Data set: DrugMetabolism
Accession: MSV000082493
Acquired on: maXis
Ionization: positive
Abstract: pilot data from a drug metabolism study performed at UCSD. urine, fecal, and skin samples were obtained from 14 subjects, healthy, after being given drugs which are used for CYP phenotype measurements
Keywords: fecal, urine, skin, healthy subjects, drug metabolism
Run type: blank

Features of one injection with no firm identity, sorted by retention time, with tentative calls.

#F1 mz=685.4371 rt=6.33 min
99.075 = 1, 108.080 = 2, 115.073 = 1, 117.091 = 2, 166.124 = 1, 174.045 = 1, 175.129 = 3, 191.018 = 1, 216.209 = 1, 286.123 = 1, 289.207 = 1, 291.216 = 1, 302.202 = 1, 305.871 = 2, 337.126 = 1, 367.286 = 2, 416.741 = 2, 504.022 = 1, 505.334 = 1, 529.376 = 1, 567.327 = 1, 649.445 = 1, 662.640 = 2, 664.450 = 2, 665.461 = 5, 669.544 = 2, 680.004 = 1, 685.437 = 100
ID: Composition C42H63NaO4P+; not identified further. This ion alone may not settle the call.

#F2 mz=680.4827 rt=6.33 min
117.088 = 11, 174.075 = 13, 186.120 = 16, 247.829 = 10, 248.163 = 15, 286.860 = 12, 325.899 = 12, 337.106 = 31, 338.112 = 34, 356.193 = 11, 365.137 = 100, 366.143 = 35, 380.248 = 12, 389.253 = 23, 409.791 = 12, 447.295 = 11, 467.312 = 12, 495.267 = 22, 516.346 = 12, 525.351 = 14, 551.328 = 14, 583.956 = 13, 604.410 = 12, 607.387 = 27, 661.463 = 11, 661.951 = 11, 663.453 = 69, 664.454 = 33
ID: Ion formula probably C42H67NO4P+. This scan alone may not settle the call.

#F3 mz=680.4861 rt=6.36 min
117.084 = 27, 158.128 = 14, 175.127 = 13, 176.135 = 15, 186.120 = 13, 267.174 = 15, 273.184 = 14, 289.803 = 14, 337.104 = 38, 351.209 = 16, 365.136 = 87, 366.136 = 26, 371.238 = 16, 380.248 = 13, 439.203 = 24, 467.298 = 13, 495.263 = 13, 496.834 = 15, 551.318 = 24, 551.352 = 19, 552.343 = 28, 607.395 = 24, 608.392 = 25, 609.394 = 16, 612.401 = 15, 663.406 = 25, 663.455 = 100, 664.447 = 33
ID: Ion formula probably C42H67NO4P+. This scan alone may not settle the call.

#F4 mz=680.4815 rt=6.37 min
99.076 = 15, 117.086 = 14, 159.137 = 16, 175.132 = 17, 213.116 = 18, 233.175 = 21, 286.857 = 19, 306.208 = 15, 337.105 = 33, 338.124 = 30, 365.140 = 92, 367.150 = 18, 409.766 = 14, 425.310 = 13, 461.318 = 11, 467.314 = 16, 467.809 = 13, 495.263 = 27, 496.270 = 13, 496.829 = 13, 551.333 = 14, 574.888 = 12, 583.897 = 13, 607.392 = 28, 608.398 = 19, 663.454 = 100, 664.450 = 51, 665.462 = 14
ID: Ion formula probably C42H67NO4P+. This scan alone may not settle the call.

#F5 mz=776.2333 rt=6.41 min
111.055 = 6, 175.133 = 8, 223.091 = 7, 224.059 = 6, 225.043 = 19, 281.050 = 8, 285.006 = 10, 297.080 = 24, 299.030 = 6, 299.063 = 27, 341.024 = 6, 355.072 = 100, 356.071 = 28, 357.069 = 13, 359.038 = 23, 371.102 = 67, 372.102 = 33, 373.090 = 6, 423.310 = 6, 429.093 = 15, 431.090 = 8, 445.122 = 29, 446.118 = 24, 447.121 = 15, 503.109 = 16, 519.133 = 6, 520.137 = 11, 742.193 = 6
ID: Likely siloxane background ion. This scan alone may not settle the call.

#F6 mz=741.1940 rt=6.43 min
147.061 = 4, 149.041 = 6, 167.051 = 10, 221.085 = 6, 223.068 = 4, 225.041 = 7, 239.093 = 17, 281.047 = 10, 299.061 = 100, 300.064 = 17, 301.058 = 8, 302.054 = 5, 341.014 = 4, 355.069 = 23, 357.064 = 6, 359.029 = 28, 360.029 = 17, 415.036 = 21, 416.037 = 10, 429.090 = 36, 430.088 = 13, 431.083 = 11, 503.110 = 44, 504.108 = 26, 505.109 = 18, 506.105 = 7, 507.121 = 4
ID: Likely siloxane background ion.

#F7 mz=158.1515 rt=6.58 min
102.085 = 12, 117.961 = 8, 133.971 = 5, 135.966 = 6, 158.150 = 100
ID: Likely inorganic or metal-containing ion. This scan alone may not settle the call.

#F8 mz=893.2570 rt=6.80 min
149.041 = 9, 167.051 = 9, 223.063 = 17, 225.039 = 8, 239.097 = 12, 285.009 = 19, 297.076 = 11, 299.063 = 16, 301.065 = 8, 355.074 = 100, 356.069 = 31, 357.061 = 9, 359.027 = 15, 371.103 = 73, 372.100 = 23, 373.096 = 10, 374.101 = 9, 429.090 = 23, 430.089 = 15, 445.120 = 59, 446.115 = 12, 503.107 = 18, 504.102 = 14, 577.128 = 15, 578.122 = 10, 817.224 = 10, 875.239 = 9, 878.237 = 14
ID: Likely siloxane background ion. This scan alone may not settle the call.
